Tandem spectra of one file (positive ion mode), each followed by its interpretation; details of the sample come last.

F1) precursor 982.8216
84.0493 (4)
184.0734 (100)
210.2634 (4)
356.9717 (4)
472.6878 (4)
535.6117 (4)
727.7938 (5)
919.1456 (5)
Best ion formula, uncertain: C58H113NO8P+.

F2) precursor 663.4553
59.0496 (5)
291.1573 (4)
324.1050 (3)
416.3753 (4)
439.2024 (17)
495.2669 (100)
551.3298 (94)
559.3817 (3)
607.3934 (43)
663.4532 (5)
Main product ions: 551.3298 C34H48O4P+, 495.2669 C30H40O4P+. Likely Tris(2,4-di-tert-butylphenyl)phosphate, CC(C)(C)c1ccc(OP(=O)(Oc2ccc(C(C)(C)C)cc2C(C)(C)C)Oc2ccc(C(C)(C)C)cc2C(C)(C)C)c(C(C)(C)C)c1 (C42H63O4P, [M+H]+). Class: Organic phosphoric acids and derivatives.
Candidates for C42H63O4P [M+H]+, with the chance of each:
  Tris(2,4-di-tert-butylphenyl)phosphate, CC(C)(C)c1ccc(OP(=O)(Oc2ccc(C(C)(C)C)cc2C(C)(C)C)Oc2ccc(C(C)(C)C)cc2C(C)(C)C)c(C(C)(C)C)c1: 0.80
  tris(3,5-ditert-butylphenyl) phosphate, CC(C)(C)c1cc(OP(=O)(Oc2cc(C(C)(C)C)cc(C(C)(C)C)c2)Oc2cc(C(C)(C)C)cc(C(C)(C)C)c2)cc(C(C)(C)C)c1: 0.04
  none of these: 0.16

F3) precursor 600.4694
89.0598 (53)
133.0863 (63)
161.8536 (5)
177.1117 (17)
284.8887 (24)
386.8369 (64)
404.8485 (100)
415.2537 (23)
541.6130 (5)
Main product ions: 133.0863 C6H13O3+, 89.0598 C4H9O2+. [M+NH4]+ of C30H62O10; probably Polidocanol, CCCCCCCCCCCCOCCOCCOCCOCCOCCOCCOCCOCCOCCO or a near isomer. Much of the strong signal is not assigned to this ion.

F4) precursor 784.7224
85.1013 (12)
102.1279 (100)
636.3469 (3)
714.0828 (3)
By mass alone: 102.1279 C6H16N+, 85.1013 C6H13+.

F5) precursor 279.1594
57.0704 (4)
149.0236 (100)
[M+H]+ of C16H22O4; a weak lead is Dibutyl phthalate, CCCCOC(=O)c1ccccc1C(=O)OCCCC or something close to it. Class: Benzene and substituted derivatives.
Candidates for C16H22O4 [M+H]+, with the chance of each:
  Dibutyl phthalate, CCCCOC(=O)c1ccccc1C(=O)OCCCC: 0.67
  Diisobutyl phthalate, CC(C)COC(=O)c1ccccc1C(=O)OCC(C)C: 0.09
  none of these: 0.24

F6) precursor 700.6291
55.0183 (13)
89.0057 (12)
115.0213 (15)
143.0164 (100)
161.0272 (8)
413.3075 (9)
Fragments: 143.0164 C6H7O2S+, 115.0213 C5H7OS+, 55.0183 C3H3O+. Best ion formula, uncertain: C42H86NO4S+.
Candidates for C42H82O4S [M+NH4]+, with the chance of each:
  CC(C)CCCCCCCCCCCCCCCOC(=O)CCSCCC(=O)OCCCCCCCCCCCCCCCC(C)C: 0.20
  octadecyl 3-(3-octadecoxy-3-oxopropyl)sulfanylpropanoate, CCCCCCCCCCCCCCCCCCOC(=O)CCSCCC(=O)OCCCCCCCCCCCCCCCCCC: 0.11
  CCCCCCCCC(CCCCCCCC)COC(=O)CCSCCC(=O)OCC(CCCCCCCC)CCCCCCCC: 0.07
  none of these: 0.62

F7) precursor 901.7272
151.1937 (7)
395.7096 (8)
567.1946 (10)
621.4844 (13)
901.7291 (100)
Best ion formula, uncertain: C57H98NaO6+.

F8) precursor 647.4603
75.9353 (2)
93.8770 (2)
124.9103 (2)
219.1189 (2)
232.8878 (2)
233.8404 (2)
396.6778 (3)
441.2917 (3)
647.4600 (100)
[M+H]+ of C42H63O3P; best candidate, uncertain: Irgafos 168, CC(C)(C)c1ccc(OP(Oc2ccc(C(C)(C)C)cc2C(C)(C)C)Oc2ccc(C(C)(C)C)cc2C(C)(C)C)c(C(C)(C)C)c1.

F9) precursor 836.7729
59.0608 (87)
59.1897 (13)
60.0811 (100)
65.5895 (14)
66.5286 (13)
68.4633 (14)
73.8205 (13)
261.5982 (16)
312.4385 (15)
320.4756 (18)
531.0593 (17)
Best ion formula, uncertain: C52H102NO6+. Much of the strong signal is not assigned to this ion.

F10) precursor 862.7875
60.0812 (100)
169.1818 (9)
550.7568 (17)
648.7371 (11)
Best ion formula, uncertain: C54H104NO6+.

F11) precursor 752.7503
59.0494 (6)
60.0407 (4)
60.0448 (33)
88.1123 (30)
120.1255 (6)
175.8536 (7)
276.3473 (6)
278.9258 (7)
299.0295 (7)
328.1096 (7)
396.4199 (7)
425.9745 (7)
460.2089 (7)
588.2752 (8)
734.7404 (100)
Probably Cer 48:0;O3, C48H97NO4, as [M+H]+.

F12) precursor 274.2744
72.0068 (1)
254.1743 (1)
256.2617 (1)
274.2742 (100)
Best ion formula, uncertain: C16H36NO2+.

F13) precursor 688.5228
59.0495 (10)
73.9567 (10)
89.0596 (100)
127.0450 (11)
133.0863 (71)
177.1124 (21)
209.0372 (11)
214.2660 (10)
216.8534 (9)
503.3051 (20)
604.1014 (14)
C34H74NO12+; most likely C34H70O12 as [M+NH4]+. No structure assigned. Class: Organooxygen compounds.
Candidates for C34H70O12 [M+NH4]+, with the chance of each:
  CCCCCCCCCCCCOCCOCCOCCOCCOCCOCCOCCOCCOCCOCCOCCO: 0.36
  CCCCCCCCCCC(C)OCCOCCOCCOCCOCCOCCOCCOCCOCCOCCOCCO (in silico): 0.04
  none of these: 0.60

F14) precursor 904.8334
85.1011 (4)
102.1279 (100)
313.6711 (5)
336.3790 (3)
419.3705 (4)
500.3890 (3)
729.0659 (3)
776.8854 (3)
Best ion formula, uncertain: C57H110NO6+.

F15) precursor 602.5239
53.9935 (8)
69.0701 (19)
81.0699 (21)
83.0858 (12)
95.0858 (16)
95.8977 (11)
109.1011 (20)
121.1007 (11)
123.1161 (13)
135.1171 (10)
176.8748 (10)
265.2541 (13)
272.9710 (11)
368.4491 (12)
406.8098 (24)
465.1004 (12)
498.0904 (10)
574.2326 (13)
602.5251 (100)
Best ion formula, uncertain: C39H69O4+. The selected precursor is its M+1 isotope peak.

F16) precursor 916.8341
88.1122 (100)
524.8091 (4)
Best ion formula, uncertain: C58H110NO6+.

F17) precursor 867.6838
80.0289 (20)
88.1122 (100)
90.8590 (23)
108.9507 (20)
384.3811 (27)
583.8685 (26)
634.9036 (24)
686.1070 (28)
Composition C53H96KO6+; not identified further. This ion alone may not settle the call. Much of the strong signal is not assigned to this ion.

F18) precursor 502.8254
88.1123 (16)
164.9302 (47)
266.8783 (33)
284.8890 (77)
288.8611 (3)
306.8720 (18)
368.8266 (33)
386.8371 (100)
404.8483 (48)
Reads as inorganic or metal-containing ion.

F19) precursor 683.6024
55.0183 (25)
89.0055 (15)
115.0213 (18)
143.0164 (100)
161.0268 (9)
Tentative formulas, best first: C42H83O4S+, score 0.12. By mass alone: 55.0183 C3H3O+.

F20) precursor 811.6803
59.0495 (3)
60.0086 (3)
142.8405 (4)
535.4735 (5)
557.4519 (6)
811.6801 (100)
Assigned ions: 557.4519 C34H62NaO4+, 535.4735 C34H63O4+, 59.0495 C3H7O+. Best ion formula, uncertain: C50H92NaO6+.

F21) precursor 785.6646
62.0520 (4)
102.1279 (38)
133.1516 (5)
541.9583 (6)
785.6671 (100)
Composition C48H90NaO6+; not identified further. This ion alone may not settle the call.

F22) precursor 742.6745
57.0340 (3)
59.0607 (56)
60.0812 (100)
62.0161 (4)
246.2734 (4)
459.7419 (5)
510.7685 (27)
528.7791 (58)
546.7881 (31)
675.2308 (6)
By mass alone: 60.0812 C3H10N+, 59.0607 C2H7N2+.

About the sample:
Source: Homo sapiens
MS platform: Thermo Q Exactive Orbitrap
Extract: butanol-methanol 1:1
Genotype: wild type control
Material: prostate cancer cells
Strain: 22Rv1
This injection: condition: 22rv1_CTL; chromatography: Reversed phase; Acquity CSH C18 (100 x 2.1mm, 1.7um)
Title: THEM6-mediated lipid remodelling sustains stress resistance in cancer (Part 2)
